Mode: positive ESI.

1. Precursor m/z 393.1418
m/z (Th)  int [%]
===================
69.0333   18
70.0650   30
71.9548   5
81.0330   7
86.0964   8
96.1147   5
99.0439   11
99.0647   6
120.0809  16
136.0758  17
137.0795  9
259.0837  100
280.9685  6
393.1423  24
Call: [M+H]+ of C17H20N4O7; a weak lead is Cc1cc2nc3c(=O)[nH]c(=O)nc-3n(CC(O)C(O)C(O)CO)c2cc1CO or something close to it. Likely class: Pteridines and derivatives. Estimated probability 0.51. Elutes at 230 s.
Assigned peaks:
- m/z 69.0333 C4H5O+
- m/z 70.0650 C4H8N+
- m/z 81.0330 C5H5O+
- m/z 86.0964 C5H12N+
- m/z 99.0439 C5H7O2+
- m/z 120.0809 C8H10N+
- m/z 136.0758 C8H10NO+
- m/z 393.1423 precursor
Chance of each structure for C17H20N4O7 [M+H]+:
- Cc1cc2nc3c(=O)[nH]c(=O)nc-3n(CC(O)C(O)C(O)CO)c2cc1CO 0.35
- COc1cc2c(cc1C)nc1c(=O)[nH]c(=O)nc-1n2CC(O)C(O)C(O)CO 0.15
- Riboflavol, Cc1cc2nc3c(=O)n(O)c(=O)nc-3n(CC(O)C(O)C(O)CO)c2cc1C 0.05
- not listed 0.45

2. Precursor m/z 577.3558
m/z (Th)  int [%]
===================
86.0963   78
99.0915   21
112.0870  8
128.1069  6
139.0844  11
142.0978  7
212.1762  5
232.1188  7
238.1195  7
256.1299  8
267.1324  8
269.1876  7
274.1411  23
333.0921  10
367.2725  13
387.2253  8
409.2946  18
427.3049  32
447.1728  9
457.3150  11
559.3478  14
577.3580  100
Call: Fragments with one fitting formula: 128.1069 C7H14NO+, 112.0870 C5H10N3+, 99.0915 C5H11N2+, 86.0963 C5H12N+. Often a marker: 86.0963 (leucine or isoleucine immonium); isomers are possible. Elutes at 229 s.

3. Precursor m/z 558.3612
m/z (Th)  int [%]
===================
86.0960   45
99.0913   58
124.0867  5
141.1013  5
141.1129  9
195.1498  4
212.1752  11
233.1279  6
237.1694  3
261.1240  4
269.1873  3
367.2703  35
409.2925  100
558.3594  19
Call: Fragments with one fitting formula: 141.1129 C6H13N4+, 124.0867 C6H10N3+, 99.0913 C5H11N2+, 86.0960 C5H12N+. Often a marker: 86.0960 (leucine or isoleucine immonium); isomers are possible. Elutes at 229 s.

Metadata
Organism: Burkholderia
Mass spectrometer: Orbitrap ID-X
Preparation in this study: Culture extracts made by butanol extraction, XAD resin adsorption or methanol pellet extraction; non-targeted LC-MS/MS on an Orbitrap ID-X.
Sample: extract: butanol; method: Orbitrap ID-X LC-MS/MS; medium: M20
Project: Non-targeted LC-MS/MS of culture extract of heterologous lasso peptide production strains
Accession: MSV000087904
